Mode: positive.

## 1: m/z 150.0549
[56.0501,6] [79.0546,14] [C6H7+ (loss of C2HNO2)] [94.0652,11] [C6H8N+ (loss of C2O2)] [103.0544,30] [116.9662,8] [122.0602,28] [C7H8NO+ (loss of CO)] [129.9357,7] [150.0552,100] [C8H8NO2+ precursor].
Best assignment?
The ion is C8H8NO2+. (p = 0.98). It comes off at 32 s.

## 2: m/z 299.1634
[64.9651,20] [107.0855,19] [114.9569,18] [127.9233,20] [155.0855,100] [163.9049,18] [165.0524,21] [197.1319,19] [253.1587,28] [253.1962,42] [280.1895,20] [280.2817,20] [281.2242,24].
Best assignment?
Best ion formula, uncertain: C19H23O3+. It comes off at 277 s.

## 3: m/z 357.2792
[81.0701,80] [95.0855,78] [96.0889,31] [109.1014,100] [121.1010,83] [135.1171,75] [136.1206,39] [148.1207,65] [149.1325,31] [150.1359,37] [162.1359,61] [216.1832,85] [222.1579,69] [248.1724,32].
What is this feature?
Best ion formula, uncertain: C24H37O2+. It comes off at 347 s.

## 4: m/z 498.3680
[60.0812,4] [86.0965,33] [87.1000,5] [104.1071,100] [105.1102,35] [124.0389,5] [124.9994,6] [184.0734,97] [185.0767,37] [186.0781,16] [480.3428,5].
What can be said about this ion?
Fragments with one fitting formula: 104.1071 C5H14NO+, 86.0965 C5H12N+. Possible markers: 104.1071 (choline). No confident formula. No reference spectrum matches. It comes off at 372 s.

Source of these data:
Source: Mus musculus
Instrument: Q Exactive
Treatment: vehicle (borate-buffered saline)
Time: day 62
Latitude and longitude as deposited: 40.10 N, 107.25 W
Method: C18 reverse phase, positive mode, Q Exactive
Material: feces
Social defeat: SHC
Setting: chronic disruption of rhythms
Strain: C57BL/6N
Dataset: ONR Primary - Stool
Repository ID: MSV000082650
